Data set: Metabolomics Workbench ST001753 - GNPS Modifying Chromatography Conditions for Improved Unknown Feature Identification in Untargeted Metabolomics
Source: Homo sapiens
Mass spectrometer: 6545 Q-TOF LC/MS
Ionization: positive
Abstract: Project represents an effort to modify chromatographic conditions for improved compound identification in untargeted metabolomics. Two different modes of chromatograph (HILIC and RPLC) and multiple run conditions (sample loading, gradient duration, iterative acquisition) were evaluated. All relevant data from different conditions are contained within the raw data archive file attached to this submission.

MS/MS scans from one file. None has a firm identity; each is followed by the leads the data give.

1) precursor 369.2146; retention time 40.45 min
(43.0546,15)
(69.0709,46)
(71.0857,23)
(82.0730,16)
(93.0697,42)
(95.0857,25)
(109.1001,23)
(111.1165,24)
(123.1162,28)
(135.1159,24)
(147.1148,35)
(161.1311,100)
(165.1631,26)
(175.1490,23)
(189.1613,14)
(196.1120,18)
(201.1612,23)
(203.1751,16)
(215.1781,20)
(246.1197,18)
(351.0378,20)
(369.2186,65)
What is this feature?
Small ions: 165.1631 C12H21+, 123.1162 C9H15+, 111.1165 C8H15+, 95.0857 C7H11+, 93.0697 C7H9+, 71.0857 C5H11+, 69.0709 C5H9+, 43.0546 C3H7+.

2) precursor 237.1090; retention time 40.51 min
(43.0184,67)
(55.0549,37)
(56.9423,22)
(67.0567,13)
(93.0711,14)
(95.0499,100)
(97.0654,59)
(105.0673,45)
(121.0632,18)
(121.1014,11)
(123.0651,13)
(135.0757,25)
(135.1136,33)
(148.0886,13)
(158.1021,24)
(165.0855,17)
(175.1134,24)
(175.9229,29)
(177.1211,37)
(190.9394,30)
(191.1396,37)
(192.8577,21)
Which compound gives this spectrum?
Mass differences fit C5H8O4 to 105.0673. Small ions: 121.1014 C9H13+, 97.0654 C6H9O+, 95.0499 C6H7O+, 55.0549 C4H7+, 43.0184 C2H3O+. Ranked ion formulas (unconfirmed): C8H17N2O6+, score 0.27.

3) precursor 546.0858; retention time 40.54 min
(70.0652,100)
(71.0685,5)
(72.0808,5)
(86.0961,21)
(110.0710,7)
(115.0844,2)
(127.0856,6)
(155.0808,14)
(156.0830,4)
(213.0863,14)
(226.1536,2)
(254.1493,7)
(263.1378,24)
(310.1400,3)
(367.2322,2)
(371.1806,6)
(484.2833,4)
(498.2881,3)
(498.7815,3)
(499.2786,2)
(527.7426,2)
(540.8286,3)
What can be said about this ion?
Small ions: 86.0961 C5H12N+, 70.0652 C4H8N+.

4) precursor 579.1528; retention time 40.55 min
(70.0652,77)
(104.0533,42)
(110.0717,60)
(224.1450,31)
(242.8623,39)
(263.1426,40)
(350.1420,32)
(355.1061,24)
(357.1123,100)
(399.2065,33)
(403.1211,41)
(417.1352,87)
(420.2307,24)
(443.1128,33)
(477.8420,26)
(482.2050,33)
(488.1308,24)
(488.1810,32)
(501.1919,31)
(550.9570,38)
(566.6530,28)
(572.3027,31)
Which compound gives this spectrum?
Mass differences fit C6H8O6 to 403.1211. Small ions: 70.0652 C4H8N+.

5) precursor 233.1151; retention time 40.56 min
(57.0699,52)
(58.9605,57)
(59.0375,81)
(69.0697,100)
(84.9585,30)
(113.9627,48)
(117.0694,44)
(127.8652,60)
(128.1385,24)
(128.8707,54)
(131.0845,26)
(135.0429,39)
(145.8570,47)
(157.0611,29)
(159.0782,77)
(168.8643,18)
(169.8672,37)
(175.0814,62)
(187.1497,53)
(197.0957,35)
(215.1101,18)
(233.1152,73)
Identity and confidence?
Tentative composition C12H18NaO3+. Much of the strong signal is not assigned to this ion.

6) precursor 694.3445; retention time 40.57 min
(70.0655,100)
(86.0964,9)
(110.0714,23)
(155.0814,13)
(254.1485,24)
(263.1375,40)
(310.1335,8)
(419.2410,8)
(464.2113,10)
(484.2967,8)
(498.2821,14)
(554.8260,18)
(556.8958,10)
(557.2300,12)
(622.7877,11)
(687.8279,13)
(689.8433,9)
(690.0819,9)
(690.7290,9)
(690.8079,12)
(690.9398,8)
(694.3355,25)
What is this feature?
Small ions: 86.0964 C5H12N+, 70.0655 C4H8N+.

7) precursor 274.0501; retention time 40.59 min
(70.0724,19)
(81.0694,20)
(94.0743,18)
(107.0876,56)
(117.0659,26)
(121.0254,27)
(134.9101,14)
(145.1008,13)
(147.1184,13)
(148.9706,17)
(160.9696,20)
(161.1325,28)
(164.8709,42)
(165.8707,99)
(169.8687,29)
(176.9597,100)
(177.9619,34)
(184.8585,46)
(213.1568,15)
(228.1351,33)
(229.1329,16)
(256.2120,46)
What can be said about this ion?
Small ions: 81.0694 C6H9+.

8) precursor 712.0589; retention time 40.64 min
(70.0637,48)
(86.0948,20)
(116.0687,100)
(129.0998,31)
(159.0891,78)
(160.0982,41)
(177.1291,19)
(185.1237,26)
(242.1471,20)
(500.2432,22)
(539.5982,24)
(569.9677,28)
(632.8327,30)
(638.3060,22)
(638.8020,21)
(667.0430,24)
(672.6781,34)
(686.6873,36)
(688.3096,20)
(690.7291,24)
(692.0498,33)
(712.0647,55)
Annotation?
Mass differences fit HF to 692.0498.

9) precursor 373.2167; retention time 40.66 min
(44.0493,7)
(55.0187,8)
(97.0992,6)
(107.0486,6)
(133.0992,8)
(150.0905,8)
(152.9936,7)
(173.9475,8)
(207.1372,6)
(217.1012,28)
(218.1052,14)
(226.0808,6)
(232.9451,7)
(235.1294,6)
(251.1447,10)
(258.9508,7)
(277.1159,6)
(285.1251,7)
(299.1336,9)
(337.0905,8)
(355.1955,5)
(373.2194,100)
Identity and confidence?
Small ions: 55.0187 C3H3O+, 44.0493 C2H6N+.

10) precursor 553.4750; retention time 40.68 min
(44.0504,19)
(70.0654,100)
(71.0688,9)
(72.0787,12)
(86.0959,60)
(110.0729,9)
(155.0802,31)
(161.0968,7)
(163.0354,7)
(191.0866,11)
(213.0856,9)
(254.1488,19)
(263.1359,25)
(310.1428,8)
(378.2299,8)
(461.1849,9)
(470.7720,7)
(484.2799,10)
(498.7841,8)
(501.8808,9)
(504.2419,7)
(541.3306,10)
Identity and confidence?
Small ions: 86.0959 C5H12N+, 70.0654 C4H8N+, 44.0504 C2H6N+.

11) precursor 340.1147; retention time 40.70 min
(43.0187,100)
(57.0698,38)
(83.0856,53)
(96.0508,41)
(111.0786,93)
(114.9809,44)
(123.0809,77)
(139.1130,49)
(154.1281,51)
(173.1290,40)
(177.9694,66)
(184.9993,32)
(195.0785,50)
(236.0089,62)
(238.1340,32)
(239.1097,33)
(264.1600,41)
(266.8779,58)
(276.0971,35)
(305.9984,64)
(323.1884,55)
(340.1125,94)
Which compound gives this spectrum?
Mass differences fit CH2O2 + H2O to 276.0971. Small ions: 123.0809 C8H11O+, 83.0856 C6H11+, 57.0698 C4H9+, 43.0187 C2H3O+.

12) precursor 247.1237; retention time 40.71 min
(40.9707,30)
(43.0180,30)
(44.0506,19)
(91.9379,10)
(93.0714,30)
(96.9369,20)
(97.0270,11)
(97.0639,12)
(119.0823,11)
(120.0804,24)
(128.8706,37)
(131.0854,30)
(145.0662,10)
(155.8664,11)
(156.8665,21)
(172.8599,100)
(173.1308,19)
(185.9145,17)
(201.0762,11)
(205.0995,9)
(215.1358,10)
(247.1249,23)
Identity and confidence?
Small ions: 131.0854 C10H11+, 44.0506 C2H6N+, 43.0180 C2H3O+.

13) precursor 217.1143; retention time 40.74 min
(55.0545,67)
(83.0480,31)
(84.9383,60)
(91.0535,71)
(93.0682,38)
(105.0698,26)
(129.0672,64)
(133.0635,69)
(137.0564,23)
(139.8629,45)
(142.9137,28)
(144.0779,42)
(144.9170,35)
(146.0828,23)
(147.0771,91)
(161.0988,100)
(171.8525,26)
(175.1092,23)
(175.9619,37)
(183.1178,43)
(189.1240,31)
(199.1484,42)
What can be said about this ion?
No confident match or formula.

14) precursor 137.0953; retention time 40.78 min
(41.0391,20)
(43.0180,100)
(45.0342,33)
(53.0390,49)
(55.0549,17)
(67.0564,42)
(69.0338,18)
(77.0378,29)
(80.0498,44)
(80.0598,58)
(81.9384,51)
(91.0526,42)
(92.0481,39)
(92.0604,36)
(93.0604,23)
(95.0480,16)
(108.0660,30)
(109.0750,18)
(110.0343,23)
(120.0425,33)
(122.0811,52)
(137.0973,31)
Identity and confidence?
Tentative composition C9H13O+. Much of the strong signal is not assigned to this ion.

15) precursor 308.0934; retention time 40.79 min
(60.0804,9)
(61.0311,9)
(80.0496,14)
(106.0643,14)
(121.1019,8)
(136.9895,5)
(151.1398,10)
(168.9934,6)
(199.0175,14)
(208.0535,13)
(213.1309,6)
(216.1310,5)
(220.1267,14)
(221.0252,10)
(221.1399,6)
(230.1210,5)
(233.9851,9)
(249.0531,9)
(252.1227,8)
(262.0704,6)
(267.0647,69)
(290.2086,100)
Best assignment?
Small ions: 80.0496 C5H6N+, 60.0804 C3H10N+.

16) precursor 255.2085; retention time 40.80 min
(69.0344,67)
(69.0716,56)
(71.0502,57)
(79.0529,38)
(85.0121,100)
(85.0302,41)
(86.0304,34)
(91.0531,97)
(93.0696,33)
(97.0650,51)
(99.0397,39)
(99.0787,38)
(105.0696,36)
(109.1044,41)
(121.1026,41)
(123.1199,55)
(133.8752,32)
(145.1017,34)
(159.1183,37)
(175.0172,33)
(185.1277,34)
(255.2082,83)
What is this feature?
Small ions: 105.0696 C8H9+, 93.0696 C7H9+, 71.0502 C4H7O+, 69.0344 C4H5O+.

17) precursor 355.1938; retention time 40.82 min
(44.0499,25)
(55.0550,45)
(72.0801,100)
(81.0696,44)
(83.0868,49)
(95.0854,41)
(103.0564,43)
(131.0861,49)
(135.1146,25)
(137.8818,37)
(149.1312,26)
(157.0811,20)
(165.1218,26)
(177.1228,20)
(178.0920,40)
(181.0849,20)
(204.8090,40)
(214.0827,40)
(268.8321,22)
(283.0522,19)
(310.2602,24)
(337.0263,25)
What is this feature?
Small ions: 131.0861 C10H11+, 95.0854 C7H11+, 81.0696 C6H9+, 72.0801 C4H10N+, 55.0550 C4H7+, 44.0499 C2H6N+.

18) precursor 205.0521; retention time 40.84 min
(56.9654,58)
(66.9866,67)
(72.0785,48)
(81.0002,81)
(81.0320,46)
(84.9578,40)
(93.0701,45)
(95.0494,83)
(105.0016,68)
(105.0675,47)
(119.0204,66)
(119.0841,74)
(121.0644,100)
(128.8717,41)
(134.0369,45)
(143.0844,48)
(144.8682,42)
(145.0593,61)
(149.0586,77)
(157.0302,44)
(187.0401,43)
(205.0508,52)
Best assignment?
Mass differences fit H2O to 187.0401. Small ions: 93.0701 C7H9+.

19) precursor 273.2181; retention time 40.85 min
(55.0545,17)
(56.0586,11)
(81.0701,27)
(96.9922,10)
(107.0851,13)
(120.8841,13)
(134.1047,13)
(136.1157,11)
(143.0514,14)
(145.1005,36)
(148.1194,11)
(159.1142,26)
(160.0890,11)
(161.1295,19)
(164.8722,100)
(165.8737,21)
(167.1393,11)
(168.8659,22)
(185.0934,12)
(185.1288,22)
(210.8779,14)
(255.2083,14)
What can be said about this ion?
Mass differences fit H2O to 255.2083. Small ions: 107.0851 C8H11+, 81.0701 C6H9+, 55.0545 C4H7+.

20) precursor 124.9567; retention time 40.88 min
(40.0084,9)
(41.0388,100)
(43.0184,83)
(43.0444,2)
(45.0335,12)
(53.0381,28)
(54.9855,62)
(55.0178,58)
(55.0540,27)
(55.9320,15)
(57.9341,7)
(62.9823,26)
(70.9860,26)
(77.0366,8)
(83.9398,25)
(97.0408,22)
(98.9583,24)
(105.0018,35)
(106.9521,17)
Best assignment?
Unassigned.

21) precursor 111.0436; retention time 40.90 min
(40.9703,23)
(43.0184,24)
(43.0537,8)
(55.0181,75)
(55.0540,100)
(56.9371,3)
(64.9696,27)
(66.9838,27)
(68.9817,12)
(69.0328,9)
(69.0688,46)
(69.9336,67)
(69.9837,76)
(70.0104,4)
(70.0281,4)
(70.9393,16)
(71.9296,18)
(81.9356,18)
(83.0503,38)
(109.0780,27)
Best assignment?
Tentative composition C6H7O2+. This spectrum alone may not be enough to confirm it. Much of the strong signal is not assigned to this ion.

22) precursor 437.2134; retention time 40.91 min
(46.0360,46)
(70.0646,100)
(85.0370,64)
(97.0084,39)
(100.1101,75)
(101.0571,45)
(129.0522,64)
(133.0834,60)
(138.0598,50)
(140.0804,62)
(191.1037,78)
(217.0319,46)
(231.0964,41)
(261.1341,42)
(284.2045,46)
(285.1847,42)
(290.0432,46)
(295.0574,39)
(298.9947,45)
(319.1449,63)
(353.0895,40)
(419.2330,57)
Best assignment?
Small ions: 70.0646 C4H8N+.
